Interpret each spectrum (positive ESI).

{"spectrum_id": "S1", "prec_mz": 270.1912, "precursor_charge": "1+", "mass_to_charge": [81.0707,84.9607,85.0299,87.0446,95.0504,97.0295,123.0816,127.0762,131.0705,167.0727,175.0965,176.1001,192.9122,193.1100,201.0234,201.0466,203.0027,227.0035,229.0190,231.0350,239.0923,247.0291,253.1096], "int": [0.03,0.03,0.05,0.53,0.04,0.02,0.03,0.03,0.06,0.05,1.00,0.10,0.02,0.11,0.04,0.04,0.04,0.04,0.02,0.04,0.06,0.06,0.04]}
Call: Likely formula C11H24O6 ([M+NH4]+, ion C11H28NO6+). This scan alone may not settle the call. RT = 0.7 min.
Annotated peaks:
- 175.0965 = C8H15O4+ (loss of C3H13NO2)
- 131.0705 = C6H11O3+ (loss of C5H17NO3)
- 87.0446 = C4H7O2+ (loss of C7H21NO4)

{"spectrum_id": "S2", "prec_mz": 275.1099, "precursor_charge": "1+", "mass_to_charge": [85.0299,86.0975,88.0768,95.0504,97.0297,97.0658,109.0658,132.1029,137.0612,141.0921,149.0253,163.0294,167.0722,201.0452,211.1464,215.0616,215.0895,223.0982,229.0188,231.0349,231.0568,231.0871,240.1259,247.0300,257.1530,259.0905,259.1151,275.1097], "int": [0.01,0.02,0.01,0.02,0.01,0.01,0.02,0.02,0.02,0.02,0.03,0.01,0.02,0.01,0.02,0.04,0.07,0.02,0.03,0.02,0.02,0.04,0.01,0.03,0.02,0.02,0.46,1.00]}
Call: Tentative composition C10H20NaO7+. RT = 0.8 min

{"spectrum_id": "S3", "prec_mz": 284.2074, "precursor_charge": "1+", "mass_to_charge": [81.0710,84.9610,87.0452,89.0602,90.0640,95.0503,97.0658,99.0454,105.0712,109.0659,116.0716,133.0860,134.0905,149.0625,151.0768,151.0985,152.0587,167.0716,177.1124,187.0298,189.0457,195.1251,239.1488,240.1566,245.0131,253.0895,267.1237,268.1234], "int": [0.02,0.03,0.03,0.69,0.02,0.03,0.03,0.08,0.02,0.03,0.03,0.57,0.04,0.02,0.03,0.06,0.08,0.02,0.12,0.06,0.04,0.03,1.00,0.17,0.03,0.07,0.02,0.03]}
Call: Likely formula C12H26O6 ([M+NH4]+, ion C12H30NO6+). This scan alone may not settle the call. RT = 0.8 min.
Annotated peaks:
- 239.1488 = C10H23O6+ (loss of C2H7N)
- 133.0860 = C6H13O3+ (loss of C6H17NO3)
- 89.0602 = C4H9O2+ (loss of C8H21NO4)

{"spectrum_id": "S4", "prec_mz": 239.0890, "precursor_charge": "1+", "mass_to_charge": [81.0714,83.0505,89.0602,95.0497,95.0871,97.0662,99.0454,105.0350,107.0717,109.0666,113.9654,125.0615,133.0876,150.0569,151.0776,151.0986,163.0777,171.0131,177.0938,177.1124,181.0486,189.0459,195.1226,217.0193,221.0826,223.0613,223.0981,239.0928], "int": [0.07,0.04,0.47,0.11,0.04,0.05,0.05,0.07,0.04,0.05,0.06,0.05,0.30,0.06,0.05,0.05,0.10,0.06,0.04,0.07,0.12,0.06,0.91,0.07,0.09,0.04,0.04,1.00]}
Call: Small ions: 95.0497 C6H7O+, 89.0602 C4H9O2+. Often a marker: 89.0602 (polyethylene glycol unit); isomers are possible. RT = 0.7 min

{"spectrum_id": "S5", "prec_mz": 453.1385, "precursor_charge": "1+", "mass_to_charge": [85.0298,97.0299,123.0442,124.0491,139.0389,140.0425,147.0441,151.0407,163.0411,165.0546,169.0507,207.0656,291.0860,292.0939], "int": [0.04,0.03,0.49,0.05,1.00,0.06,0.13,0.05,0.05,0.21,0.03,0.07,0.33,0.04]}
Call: [M+H]+ of C21H24O11; a weak lead is Catechin 7-O-glucopyranoside, OCC1OC(Oc2cc(O)c3c(c2)OC(c2ccc(O)c(O)c2)C(O)C3)C(O)C(O)C1O or something close to it. Likely class: Flavonoids. RT = 0.7 min.
Annotated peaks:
- 291.0860 = C15H15O6+ (loss of C6H10O5)
- 207.0656 = C11H11O4+
- 165.0546 = C9H9O3+
- 147.0441 = C9H7O2+
- 139.0389 = C7H7O3+
- 123.0442 = C7H7O2+
Possible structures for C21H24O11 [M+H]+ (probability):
- Catechin 7-O-glucopyranoside, OCC1OC(Oc2cc(O)c3c(c2)OC(c2ccc(O)c(O)c2)C(O)C3)C(O)C(O)C1O, p=0.50
- Catechin-5-O-glucoside, OCC1OC(Oc2cc(O)cc3c2CC(O)C(c2ccc(O)c(O)c2)O3)C(O)C(O)C1O, p=0.17
- Catechin 4'-O-glucopyranoside, OCC1OC(Oc2ccc(C3Oc4cc(O)cc(O)c4CC3O)cc2O)C(O)C(O)C1O, p=0.07
- Catechin 3'-glucoside, OCC1OC(Oc2cc(C3Oc4cc(O)cc(O)c4CC3O)ccc2O)C(O)C(O)C1O, p=0.05
- not listed, p=0.21

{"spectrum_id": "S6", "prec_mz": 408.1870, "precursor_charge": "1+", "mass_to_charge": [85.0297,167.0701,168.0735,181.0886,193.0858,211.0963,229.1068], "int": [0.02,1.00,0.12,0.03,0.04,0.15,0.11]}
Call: [M+NH4]+ of C17H26O10; a weak lead is COc1cc(CC(O)CO)cc(OC)c1OC1OC(CO)C(O)C(O)C1O or something close to it. RT = 0.8 min.
Annotated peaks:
- 229.1068 = C11H17O5+ (loss of C6H13NO5)
- 211.0963 = C11H15O4+ (loss of C6H15NO6)
- 193.0858 = C11H13O3+
- 167.0701 = C9H11O3+
Possible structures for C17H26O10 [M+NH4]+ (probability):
- COc1cc(CC(O)CO)cc(OC)c1OC1OC(CO)C(O)C(O)C1O, p=0.53
- Todatriol glucoside, COc1cc(CC(O)COC2OC(CO)C(O)C(O)C2O)cc(O)c1OC, p=0.10
- COc1cc(CC(O)COC2OC(CO)C(O)C(O)C2O)cc(OC)c1O, p=0.06
- not listed, p=0.31

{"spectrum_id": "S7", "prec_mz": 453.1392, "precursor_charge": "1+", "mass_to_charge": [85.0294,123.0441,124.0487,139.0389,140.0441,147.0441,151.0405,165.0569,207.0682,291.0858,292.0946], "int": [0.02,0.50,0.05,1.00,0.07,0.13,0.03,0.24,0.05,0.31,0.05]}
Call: [M+H]+ of C21H24O11; a weak lead is Catechin 7-O-glucopyranoside, OCC1OC(Oc2cc(O)c3c(c2)OC(c2ccc(O)c(O)c2)C(O)C3)C(O)C(O)C1O or something close to it. Likely class: Flavonoids. RT = 0.8 min.
Annotated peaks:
- 291.0858 = C15H15O6+ (loss of C6H10O5)
- 147.0441 = C9H7O2+
- 139.0389 = C7H7O3+
- 123.0441 = C7H7O2+
Possible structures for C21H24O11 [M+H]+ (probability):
- Catechin 7-O-glucopyranoside, OCC1OC(Oc2cc(O)c3c(c2)OC(c2ccc(O)c(O)c2)C(O)C3)C(O)C(O)C1O, p=0.50
- Catechin-5-O-glucoside, OCC1OC(Oc2cc(O)cc3c2CC(O)C(c2ccc(O)c(O)c2)O3)C(O)C(O)C1O, p=0.17
- Catechin 4'-O-glucopyranoside, OCC1OC(Oc2ccc(C3Oc4cc(O)cc(O)c4CC3O)cc2O)C(O)C(O)C1O, p=0.07
- Catechin 3'-glucoside, OCC1OC(Oc2cc(C3Oc4cc(O)cc(O)c4CC3O)ccc2O)C(O)C(O)C1O, p=0.05
- not listed, p=0.21

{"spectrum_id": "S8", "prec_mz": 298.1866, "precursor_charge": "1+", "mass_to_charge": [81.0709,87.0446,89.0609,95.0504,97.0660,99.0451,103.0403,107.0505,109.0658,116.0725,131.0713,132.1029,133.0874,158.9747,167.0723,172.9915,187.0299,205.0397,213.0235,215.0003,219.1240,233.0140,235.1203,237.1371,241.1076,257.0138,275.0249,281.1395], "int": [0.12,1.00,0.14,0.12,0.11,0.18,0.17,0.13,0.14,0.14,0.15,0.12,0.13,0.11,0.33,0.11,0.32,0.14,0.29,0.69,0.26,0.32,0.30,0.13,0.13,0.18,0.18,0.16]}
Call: Tentative composition C12H28NO7+. This scan alone may not settle the call. RT = 0.8 min

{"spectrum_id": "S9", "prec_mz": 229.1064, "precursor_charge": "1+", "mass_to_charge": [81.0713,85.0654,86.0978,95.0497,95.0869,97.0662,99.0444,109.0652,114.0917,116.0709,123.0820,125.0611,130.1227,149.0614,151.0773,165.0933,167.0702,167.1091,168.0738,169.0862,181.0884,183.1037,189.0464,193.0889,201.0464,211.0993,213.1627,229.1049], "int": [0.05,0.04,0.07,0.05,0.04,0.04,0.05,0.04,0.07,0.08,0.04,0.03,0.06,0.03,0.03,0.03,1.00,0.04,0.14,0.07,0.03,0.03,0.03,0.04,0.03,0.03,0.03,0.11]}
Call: Likely formula C11H16O5 ([M+H]+, ion C11H17O5+). This scan alone may not settle the call. RT = 0.8 min.
Annotated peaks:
- 229.1049 = C11H17O5+ precursor
- 169.0862 = C9H13O3+ (loss of C2H4O2)
- 167.0702 = C9H11O3+ (loss of C2H6O2)
- 109.0652 = C7H9O+ (loss of C4H8O4)
- 99.0444 = C5H7O2+ (loss of C6H10O3)
- 95.0497 = C6H7O+ (loss of C5H10O4)
- 85.0654 = C5H9O+ (loss of C6H8O4)

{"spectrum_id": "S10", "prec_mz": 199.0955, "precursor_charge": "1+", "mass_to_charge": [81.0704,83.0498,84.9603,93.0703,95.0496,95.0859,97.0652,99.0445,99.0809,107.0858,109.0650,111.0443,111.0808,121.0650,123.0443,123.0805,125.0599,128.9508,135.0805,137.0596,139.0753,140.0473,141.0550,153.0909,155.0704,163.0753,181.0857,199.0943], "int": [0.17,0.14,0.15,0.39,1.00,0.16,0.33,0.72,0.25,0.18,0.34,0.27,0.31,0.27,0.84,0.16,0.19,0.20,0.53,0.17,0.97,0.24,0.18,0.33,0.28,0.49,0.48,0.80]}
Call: Precursor loses H2O to 181.0857, 2 H2O to 163.0753, CH2O2 to 153.0909, C2H4O2 to 139.0753. Small ions: 155.0704 C8H11O3+, 141.0550 C7H9O3+, 125.0599 C7H9O2+, 123.0443 C7H7O2+, 121.0650 C8H9O+, 111.0808 C7H11O+, 111.0443 C6H7O2+, 109.0650 C7H9O+, 107.0858 C8H11+, 99.0809 C6H11O+, 99.0445 C5H7O2+, 97.0652 C6H9O+, 95.0859 C7H11+, 95.0496 C6H7O+, 93.0703 C7H9+, 83.0498 C5H7O+, 81.0704 C6H9+. RT = 0.8 min

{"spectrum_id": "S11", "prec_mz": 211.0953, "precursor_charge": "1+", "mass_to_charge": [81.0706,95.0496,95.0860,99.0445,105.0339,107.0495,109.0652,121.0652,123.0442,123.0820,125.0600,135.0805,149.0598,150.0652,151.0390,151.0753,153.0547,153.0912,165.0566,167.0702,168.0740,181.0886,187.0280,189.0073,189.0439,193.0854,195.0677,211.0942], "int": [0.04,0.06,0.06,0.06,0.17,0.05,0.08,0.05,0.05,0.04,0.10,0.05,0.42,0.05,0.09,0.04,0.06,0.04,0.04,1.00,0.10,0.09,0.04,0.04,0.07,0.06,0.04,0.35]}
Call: Small ions: 153.0547 C8H9O3+, 125.0600 C7H9O2+, 123.0442 C7H7O2+, 109.0652 C7H9O+, 107.0495 C7H7O+, 99.0445 C5H7O2+, 95.0860 C7H11+, 95.0496 C6H7O+. RT = 0.8 min

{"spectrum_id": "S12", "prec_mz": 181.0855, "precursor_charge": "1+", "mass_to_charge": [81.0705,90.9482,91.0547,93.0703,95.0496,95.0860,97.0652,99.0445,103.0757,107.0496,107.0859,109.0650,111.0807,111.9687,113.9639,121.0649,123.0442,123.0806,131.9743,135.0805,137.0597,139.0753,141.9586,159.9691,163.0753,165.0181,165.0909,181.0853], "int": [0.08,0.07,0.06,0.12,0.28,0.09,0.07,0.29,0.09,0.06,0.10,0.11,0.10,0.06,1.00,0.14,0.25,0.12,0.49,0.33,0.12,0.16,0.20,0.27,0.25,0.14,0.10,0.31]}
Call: Tentative composition C10H13O3+. RT = 0.8 min.
Annotated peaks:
- 181.0853 = C10H13O3+ precursor
- 163.0753 = C10H11O2+ (loss of H2O)
- 139.0753 = C8H11O2+ (loss of C2H2O)
- 137.0597 = C8H9O2+ (loss of C2H4O)
- 123.0442 = C7H7O2+ (loss of C3H6O)
- 121.0649 = C8H9O+ (loss of C2H4O2)
- 111.0807 = C7H11O+ (loss of C3H2O2)
- 109.0650 = C7H9O+ (loss of C3H4O2)
- 107.0859 = C8H11+ (loss of C2H2O3)
- 107.0496 = C7H7O+ (loss of C3H6O2)
- 99.0445 = C5H7O2+ (loss of C5H6O)
- 97.0652 = C6H9O+ (loss of C4H4O2)
- 95.0860 = C7H11+ (loss of C3H2O3)
- 95.0496 = C6H7O+ (loss of C4H6O2)
- 93.0703 = C7H9+ (loss of C3H4O3)
- 91.0547 = C7H7+ (loss of C3H6O3)
- 81.0705 = C6H9+ (loss of C4H4O3)

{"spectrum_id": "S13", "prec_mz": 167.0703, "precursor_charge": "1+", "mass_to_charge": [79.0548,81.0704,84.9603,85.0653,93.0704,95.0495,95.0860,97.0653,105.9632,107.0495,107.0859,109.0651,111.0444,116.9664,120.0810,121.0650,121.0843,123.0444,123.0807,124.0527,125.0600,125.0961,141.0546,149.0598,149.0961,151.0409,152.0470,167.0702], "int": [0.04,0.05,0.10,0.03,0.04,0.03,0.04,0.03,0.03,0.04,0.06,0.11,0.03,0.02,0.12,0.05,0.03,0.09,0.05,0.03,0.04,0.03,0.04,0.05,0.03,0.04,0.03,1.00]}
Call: Precursor loses H2O to 149.0598, C2H2O to 125.0600, CH2O2 to 121.0650, C3H2O3 to 81.0704. Small ions: 141.0546 C7H9O3+, 125.0600 C7H9O2+, 123.0444 C7H7O2+, 121.0650 C8H9O+, 111.0444 C6H7O2+, 109.0651 C7H9O+, 107.0859 C8H11+, 107.0495 C7H7O+, 97.0653 C6H9O+, 95.0860 C7H11+, 95.0495 C6H7O+, 93.0704 C7H9+, 85.0653 C5H9O+, 81.0704 C6H9+, 79.0548 C6H7+. RT = 0.7 min

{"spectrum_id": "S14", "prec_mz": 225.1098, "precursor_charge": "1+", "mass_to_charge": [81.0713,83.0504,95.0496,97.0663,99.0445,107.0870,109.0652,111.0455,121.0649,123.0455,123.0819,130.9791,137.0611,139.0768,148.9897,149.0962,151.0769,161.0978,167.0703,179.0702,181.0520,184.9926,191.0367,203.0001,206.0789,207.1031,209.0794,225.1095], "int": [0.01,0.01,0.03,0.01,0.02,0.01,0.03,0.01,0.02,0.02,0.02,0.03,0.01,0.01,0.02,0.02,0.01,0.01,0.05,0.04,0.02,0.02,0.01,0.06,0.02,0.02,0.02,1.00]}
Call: Tentative composition C10H18NaO4+. This scan alone may not settle the call. RT = 0.8 min

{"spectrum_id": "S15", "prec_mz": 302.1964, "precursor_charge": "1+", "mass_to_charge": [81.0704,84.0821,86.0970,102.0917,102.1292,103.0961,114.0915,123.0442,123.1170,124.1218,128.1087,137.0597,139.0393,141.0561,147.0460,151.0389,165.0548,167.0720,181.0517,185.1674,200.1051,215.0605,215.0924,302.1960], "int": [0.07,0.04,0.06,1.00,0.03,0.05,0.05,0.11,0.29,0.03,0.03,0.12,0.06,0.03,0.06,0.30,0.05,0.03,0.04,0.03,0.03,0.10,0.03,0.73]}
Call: [M+H]+ of C15H27NO5, probably CC1(C)CC(OC(=O)CCC(=O)O)CC(C)(C)N1CCO. RT = 0.8 min.
Annotated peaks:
- 302.1960 = C15H28NO5+ precursor
- 165.0548 = C9H9O3+ (loss of C6H19NO2)
- 151.0389 = C8H7O3+ (loss of C7H21NO2)
- 139.0393 = C7H7O3+ (loss of C8H21NO2)
- 137.0597 = C8H9O2+ (loss of C7H19NO3)
- 123.1170 = C9H15+ (loss of C6H13NO5)
- 123.0442 = C7H7O2+ (loss of C8H21NO3)
- 114.0915 = C6H12NO+ (loss of C9H16O4)
- 102.0917 = C5H12NO+
- 86.0970 = C5H12N+
- 81.0704 = C6H9+
Possible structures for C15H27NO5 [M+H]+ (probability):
- CC1(C)CC(OC(=O)CCC(=O)O)CC(C)(C)N1CCO, p=0.70
- not listed, p=0.30

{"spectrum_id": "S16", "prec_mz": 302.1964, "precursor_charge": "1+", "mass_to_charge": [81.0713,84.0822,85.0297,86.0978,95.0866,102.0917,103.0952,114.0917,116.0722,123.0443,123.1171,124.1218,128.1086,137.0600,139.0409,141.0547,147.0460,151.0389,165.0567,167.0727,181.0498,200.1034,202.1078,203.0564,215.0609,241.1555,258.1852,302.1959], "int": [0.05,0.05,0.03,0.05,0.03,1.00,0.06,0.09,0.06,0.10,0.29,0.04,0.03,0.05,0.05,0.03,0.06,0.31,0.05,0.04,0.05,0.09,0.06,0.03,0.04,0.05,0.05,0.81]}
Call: Tentatively CC1(C)CC(OC(=O)CCC(=O)O)CC(C)(C)N1CCO (C15H27NO5, [M+H]+). RT = 0.7 min.
Annotated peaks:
- 302.1959 = C15H28NO5+ precursor
- 202.1078 = C9H16NO4+ (loss of C6H12O)
- 151.0389 = C8H7O3+ (loss of C7H21NO2)
- 137.0600 = C8H9O2+ (loss of C7H19NO3)
- 123.1171 = C9H15+ (loss of C6H13NO5)
- 123.0443 = C7H7O2+ (loss of C8H21NO3)
- 114.0917 = C6H12NO+ (loss of C9H16O4)
- 102.0917 = C5H12NO+
Possible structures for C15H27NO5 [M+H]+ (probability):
- CC1(C)CC(OC(=O)CCC(=O)O)CC(C)(C)N1CCO, p=0.70
- not listed, p=0.30

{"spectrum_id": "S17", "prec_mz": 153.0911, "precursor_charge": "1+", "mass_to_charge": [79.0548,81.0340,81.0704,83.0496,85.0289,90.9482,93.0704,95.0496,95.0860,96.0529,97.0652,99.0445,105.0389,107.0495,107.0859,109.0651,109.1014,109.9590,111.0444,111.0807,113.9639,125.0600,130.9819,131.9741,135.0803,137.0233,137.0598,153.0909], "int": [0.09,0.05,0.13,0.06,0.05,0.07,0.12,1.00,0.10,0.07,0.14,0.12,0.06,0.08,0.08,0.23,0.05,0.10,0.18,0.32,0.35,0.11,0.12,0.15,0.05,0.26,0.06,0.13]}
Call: Likely formula C9H12O2 ([M+H]+, ion C9H13O2+). RT = 0.7 min.
Annotated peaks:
- 153.0909 = C9H13O2+ precursor
- 137.0598 = C8H9O2+ (loss of CH4)
- 125.0600 = C7H9O2+ (loss of C2H4)
- 111.0807 = C7H11O+ (loss of C2H2O)
- 111.0444 = C6H7O2+ (loss of C3H6)
- 109.1014 = C8H13+ (loss of CO2)
- 109.0651 = C7H9O+ (loss of C2H4O)
- 107.0859 = C8H11+ (loss of CH2O2)
- 107.0495 = C7H7O+ (loss of C2H6O)
- 99.0445 = C5H7O2+ (loss of C4H6)
- 97.0652 = C6H9O+ (loss of C3H4O)
- 95.0860 = C7H11+ (loss of C2H2O2)
- 95.0496 = C6H7O+ (loss of C3H6O)
- 93.0704 = C7H9+ (loss of C2H4O2)
- 85.0289 = C4H5O2+ (loss of C5H8)
- 83.0496 = C5H7O+ (loss of C4H6O)
- 81.0704 = C6H9+ (loss of C3H4O2)
- 81.0340 = C5H5O+ (loss of C4H8O)
- 79.0548 = C6H7+ (loss of C3H6O2)

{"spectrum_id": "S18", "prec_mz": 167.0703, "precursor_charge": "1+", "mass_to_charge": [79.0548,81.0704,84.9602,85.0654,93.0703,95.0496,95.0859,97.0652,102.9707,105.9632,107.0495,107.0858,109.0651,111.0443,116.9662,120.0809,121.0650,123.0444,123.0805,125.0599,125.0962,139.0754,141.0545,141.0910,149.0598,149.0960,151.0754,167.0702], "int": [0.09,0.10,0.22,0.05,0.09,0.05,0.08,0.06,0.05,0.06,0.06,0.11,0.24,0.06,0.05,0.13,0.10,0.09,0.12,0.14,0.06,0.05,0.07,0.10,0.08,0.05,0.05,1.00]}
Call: Precursor loses C2H2O to 125.0599, CH2O2 to 121.0650, C2H2O3 to 93.0703, C3H2O3 to 81.0704. Small ions: 141.0545 C7H9O3+, 125.0599 C7H9O2+, 123.0444 C7H7O2+, 121.0650 C8H9O+, 111.0443 C6H7O2+, 109.0651 C7H9O+, 107.0858 C8H11+, 107.0495 C7H7O+, 97.0652 C6H9O+, 95.0859 C7H11+, 95.0496 C6H7O+, 93.0703 C7H9+, 85.0654 C5H9O+, 81.0704 C6H9+, 79.0548 C6H7+. RT = 0.8 min

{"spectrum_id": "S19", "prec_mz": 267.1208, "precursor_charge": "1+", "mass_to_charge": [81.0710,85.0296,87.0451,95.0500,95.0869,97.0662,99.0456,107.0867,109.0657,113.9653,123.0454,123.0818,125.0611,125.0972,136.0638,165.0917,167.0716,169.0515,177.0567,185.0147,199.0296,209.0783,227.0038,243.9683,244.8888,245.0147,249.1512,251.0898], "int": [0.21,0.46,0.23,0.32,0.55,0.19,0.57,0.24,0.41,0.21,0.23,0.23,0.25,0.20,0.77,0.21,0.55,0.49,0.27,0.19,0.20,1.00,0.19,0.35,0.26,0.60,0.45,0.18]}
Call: Unknown. RT = 0.8 min

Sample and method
Listed for the study as a whole: Homo sapiens, environmental samples
Instrument: Orbitrap (Q-Exactive)
Study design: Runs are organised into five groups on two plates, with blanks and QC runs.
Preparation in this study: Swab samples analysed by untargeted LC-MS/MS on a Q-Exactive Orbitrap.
Material: swab
Repository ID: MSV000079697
